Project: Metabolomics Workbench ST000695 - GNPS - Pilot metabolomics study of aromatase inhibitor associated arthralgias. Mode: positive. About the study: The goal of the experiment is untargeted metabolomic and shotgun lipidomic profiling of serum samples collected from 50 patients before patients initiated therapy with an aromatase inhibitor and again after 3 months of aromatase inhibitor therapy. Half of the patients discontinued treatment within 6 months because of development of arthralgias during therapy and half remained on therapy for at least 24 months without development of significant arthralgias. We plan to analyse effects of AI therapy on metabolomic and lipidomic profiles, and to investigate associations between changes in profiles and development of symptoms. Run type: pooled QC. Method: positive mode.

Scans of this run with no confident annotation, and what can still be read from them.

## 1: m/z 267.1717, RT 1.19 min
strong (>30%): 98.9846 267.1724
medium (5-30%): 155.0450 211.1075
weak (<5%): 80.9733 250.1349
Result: Tentative formulas, best first: C12H28O4P+ 0.26.

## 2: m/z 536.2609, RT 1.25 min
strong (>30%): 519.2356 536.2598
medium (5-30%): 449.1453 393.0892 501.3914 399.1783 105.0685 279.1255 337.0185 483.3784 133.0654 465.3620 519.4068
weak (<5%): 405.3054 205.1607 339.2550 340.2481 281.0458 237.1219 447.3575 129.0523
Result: Tentative formulas, best first: C29H39NNaO7+ 0.17. Precursor loses NH3 to 519.2356.

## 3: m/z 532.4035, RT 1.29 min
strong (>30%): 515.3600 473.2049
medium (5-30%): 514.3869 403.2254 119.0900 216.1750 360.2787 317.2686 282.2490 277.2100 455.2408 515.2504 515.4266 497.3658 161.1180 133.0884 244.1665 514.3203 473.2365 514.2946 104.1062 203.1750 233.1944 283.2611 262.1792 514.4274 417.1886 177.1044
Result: Precursor loses H2O + NH3 to 497.3658. Fragments with one fitting formula: 161.1180 C8H17O3+, 104.1062 C5H14NO+.

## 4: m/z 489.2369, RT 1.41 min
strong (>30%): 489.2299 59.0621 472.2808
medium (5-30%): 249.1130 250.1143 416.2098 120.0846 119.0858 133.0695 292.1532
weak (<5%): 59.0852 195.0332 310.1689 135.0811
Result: Fragments with one fitting formula: 119.0858 C9H11+, 59.0852 C4H11+.

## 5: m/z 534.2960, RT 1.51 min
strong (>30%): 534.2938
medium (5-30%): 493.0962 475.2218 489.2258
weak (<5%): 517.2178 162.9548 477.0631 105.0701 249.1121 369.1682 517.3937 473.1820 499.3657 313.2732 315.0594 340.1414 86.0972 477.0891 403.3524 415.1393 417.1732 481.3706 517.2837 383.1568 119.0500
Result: Fragments: 475.2218 C21H41KO7P+, 249.1121 C14H17O4+, 162.9548 C2H5KO4P+, 105.0701 C8H9+. Composition C24H50KNO7P+; not identified further.

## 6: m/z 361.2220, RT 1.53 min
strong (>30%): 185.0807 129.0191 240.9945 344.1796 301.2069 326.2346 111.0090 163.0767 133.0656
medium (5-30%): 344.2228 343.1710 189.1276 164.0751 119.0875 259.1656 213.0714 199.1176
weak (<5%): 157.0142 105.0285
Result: Assigned ions: 189.1276 C13H17O+, 185.0807 C9H13O4+, 157.0142 C6H5O5+, 133.0656 C9H9O+, 129.0191 C5H5O4+. Likely Tributyl citrate, CCCCOC(=O)CC(O)(CC(=O)OCCCC)C(=O)OCCCC or a close isomer (C18H32O7, [M+H]+).

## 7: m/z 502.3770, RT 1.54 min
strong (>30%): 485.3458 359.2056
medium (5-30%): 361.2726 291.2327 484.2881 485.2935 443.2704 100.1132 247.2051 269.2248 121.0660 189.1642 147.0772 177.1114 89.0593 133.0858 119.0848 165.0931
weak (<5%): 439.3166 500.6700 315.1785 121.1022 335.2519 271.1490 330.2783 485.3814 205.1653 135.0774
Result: Fragments with one fitting formula: 121.0660 C8H9O+, 100.1132 C6H14N+, 89.0593 C4H9O2+.

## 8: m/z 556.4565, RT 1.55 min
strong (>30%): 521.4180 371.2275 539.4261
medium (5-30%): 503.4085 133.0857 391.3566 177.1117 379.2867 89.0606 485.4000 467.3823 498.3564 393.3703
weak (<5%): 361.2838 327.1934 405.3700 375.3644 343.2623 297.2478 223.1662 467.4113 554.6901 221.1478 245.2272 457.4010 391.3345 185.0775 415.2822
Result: Precursor loses H2O + NH3 to 521.4180. Fragments with one fitting formula: 89.0606 C4H9O2+.

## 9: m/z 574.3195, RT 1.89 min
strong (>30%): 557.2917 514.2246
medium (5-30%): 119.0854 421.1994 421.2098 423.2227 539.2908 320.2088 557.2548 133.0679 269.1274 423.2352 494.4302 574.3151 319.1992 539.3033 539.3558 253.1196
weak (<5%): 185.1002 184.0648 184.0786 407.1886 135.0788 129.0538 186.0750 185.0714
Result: Precursor loses NH3 to 557.2917. Fragments with one fitting formula: 119.0854 C9H11+.

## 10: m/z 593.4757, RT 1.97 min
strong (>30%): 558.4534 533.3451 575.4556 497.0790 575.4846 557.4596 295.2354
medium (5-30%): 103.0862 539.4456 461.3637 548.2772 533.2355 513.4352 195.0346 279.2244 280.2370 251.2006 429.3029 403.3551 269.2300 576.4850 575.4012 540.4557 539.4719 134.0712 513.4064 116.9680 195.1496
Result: Composition C36H65O6+; not identified further. This scan alone may not settle the call.

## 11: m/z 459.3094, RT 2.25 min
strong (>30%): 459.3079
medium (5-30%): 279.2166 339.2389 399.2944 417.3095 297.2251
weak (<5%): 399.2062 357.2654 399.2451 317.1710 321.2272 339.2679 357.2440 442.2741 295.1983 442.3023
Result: Best ion formula, uncertain: C23H48KO6+. This ion alone may not settle the call.

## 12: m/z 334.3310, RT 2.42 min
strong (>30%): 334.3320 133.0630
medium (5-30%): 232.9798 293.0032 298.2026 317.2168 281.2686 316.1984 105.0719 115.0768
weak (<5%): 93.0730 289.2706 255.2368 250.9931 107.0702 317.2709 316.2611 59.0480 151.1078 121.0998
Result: Fragments with one fitting formula: 107.0702 C4H11O3+, 59.0480 C3H7O+.

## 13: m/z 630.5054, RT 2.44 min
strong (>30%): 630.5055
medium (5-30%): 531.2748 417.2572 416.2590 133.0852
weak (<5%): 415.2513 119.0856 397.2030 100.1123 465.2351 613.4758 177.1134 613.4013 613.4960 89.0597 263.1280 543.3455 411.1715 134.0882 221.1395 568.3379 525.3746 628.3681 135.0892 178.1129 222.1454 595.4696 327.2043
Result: Fragments with one fitting formula: 119.0856 C9H11+, 100.1123 C6H14N+, 89.0597 C4H9O2+.

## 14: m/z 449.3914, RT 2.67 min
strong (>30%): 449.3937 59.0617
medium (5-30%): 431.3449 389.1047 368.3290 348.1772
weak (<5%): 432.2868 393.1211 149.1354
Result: Best ion formula, uncertain: C24H53N2O5+. This ion alone may not settle the call.

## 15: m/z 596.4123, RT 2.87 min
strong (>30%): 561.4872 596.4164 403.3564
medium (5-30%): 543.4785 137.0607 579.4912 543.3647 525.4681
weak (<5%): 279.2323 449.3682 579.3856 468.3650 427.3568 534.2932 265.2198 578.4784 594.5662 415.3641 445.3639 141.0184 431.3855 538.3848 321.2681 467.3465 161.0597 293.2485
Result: Main product ions: 543.3647 C33H51O6+, 403.3564 C27H47O2+, 137.0607 C8H9O2+. Likely formula C33H54O8 ([M+NH4]+, ion C33H58NO8+).

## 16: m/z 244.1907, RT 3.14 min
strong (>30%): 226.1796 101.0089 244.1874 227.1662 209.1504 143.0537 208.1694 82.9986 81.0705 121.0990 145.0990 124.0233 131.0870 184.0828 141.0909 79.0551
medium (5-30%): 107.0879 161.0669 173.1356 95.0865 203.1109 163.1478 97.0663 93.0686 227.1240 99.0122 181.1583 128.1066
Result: Precursor loses H2O to 226.1796, 2 H2O to 208.1694. Fragments with one fitting formula: 95.0865 C7H11+, 81.0705 C6H9+.

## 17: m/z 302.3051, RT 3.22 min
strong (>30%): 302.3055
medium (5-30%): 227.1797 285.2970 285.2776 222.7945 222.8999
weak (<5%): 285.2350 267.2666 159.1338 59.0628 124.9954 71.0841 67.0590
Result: Composition C18H40NO2+; not identified further.

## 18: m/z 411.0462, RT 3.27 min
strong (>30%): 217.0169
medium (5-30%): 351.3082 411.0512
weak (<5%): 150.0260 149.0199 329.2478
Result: Tentative formulas, best first: C16H15N2O9S+ 0.09.

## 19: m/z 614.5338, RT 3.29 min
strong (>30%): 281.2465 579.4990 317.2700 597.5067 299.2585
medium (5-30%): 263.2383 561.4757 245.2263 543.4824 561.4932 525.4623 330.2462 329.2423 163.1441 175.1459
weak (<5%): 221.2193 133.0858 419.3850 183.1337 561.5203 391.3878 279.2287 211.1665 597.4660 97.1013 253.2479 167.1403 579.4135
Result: Likely formula C36H68O6 ([M+NH4]+, ion C36H72NO6+). (p = 0.88)
